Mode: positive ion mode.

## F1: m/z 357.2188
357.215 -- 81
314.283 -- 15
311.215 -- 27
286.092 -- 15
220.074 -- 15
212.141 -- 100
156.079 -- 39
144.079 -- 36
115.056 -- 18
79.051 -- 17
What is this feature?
Ion formula probably C21H29N2O3+. A better scan would help confirm this. RT 4.2 min.

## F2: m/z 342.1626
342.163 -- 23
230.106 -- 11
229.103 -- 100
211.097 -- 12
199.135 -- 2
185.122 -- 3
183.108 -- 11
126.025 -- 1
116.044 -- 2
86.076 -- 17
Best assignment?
Ranked ion formulas (unconfirmed): C19H24N3OS+ (64% of fragment height). Top candidate: [M+H]+ of C19H23N3OS. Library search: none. RT 2.4 min.

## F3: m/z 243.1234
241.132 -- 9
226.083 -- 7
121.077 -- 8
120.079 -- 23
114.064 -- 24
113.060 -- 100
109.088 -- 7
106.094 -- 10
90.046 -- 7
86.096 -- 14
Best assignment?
By mass alone: 113.060 C6H9O2+, 86.096 C5H12N+. No confident formula. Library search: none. RT 3.4 min.

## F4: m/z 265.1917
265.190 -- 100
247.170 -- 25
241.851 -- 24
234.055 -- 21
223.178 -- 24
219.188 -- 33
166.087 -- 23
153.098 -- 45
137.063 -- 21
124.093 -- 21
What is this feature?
No confident formula. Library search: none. RT 3.3 min.

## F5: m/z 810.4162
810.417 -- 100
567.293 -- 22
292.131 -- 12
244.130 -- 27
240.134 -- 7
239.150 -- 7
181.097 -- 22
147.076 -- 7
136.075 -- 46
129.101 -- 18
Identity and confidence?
No confident formula. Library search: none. RT 2.1 min.

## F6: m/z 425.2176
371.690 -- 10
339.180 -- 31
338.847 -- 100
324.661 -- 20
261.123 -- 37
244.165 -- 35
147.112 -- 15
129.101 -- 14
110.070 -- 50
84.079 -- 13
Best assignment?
By mass alone: 110.070 C5H8N3+. Possible markers: 110.070 (histidine immonium). No confident formula. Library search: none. RT 1.5 min.

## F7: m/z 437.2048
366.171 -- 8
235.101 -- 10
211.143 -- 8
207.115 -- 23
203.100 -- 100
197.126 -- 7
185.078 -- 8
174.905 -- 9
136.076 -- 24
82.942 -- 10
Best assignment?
By mass alone: 136.076 C8H10NO+. Possible markers: 136.076 (tyrosine immonium). No confident formula. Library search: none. RT 6.0 min.

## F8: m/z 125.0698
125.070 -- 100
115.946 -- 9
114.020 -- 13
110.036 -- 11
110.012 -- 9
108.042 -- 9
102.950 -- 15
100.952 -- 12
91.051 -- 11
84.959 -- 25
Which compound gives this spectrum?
Ion formula probably C6H9N2O+. May be an in-source fragment. RT 10.4 min.

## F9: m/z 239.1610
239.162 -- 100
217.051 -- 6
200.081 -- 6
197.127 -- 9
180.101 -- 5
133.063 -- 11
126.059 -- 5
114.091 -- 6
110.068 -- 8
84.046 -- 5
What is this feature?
No confident formula. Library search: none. RT 3.9 min.

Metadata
MS platform: maXis 4G
Run type: blank
Project: AMG Bloom Attack
Tags: bacteria, cultures, bloom
MassIVE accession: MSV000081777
